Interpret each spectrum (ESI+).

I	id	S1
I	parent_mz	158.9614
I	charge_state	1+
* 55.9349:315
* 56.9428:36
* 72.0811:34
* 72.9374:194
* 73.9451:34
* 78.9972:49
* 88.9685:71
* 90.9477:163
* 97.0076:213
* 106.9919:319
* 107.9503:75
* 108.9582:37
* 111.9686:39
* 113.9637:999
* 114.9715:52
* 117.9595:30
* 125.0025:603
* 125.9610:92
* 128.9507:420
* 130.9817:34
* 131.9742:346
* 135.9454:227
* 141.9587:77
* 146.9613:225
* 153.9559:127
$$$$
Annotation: Likely inorganic or metal-containing ion. Estimated probability 0.80. It comes off at 25 s.

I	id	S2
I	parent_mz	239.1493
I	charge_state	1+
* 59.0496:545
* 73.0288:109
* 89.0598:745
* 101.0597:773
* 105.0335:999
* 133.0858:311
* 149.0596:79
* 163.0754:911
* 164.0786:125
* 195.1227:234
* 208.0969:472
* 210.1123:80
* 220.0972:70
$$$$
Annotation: Main product ions: 195.1227 C8H19O5+, 133.0858 C6H13O3+, 105.0335 C7H5O+, 101.0597 C5H9O2+, 89.0598 C4H9O2+, 59.0496 C3H7O+. Tentatively pentaethylene glycol, OCCOCCOCCOCCOCCO or a related isomer (C10H22O6, [M+H]+). Estimated probability 0.61. It comes off at 25 s.
Chance of each structure for C10H22O6 [M+H]+: 0.26 pentaethylene glycol, OCCOCCOCCOCCOCCO | 0.74 none of these

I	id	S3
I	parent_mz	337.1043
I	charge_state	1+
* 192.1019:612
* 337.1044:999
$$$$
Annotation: Tentative composition C18H18NaO5+. A better scan would help confirm this. It comes off at 26 s.

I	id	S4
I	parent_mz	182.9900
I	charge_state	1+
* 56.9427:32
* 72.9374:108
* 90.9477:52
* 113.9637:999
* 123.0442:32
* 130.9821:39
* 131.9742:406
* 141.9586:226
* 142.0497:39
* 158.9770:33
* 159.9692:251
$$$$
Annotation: Likely inorganic or metal-containing ion. A better scan would help confirm this. Estimated probability 0.78. It comes off at 26 s.

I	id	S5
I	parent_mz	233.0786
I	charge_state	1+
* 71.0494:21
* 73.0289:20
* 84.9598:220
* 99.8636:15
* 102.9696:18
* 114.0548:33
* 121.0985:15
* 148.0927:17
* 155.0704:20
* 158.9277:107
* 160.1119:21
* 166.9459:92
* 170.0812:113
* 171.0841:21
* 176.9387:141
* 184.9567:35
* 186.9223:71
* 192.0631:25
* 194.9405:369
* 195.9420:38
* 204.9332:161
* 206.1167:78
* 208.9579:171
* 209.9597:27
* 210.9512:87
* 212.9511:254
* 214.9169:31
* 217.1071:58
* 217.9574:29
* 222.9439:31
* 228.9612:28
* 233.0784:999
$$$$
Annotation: Likely inorganic or metal-containing ion. A better scan would help confirm this. Estimated probability 0.78. It comes off at 26 s.

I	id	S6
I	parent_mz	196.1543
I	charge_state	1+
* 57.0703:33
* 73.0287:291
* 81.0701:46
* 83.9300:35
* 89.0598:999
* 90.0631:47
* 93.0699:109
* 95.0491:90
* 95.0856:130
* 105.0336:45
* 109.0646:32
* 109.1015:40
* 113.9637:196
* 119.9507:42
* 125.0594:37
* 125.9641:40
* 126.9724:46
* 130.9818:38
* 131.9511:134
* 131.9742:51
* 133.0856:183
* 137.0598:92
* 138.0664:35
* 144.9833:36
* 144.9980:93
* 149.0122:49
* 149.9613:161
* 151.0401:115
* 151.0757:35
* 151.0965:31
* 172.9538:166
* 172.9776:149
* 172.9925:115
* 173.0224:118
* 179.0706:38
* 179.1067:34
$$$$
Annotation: Fragment formulas: 89.0598 C4H9O2+, 73.0287 C3H5O2+. Tentatively 2-[2-(2-Ethoxyethoxy)ethoxy]ethanol, CCOCCOCCOCCO or a related isomer (C8H18O4, [M+NH4]+). Estimated probability 0.66. It comes off at 27 s.
Chance of each structure for C8H18O4 [M+NH4]+: 0.32 2-[2-(2-Ethoxyethoxy)ethoxy]ethanol, CCOCCOCCOCCO | 0.68 none of these

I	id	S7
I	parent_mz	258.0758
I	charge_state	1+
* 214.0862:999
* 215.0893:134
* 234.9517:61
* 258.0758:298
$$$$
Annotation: Mass differences fit CO2 to 214.0862. Tentative composition C14H12NO4+. Estimated probability 0.80. It comes off at 27 s.

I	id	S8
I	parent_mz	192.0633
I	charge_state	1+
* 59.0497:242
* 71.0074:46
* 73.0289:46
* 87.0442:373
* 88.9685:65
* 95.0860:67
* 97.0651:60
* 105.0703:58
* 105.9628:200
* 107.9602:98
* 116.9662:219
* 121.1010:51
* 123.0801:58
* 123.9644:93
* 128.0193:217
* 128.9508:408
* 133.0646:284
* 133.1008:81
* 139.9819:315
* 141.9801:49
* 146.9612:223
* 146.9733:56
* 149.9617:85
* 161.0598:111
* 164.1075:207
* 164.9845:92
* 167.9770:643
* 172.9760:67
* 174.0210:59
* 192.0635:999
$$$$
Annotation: Composition C8H11NNaO3+; not identified further. Another ion of the same compound would help confirm this. It comes off at 27 s.

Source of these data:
Sample origin: Homo sapiens
Instrument: Q Exactive
Run details: run type: standard; method: C18 reverse phase, positive ESI, Q Exactive; extract: ethanol-water (9:1)
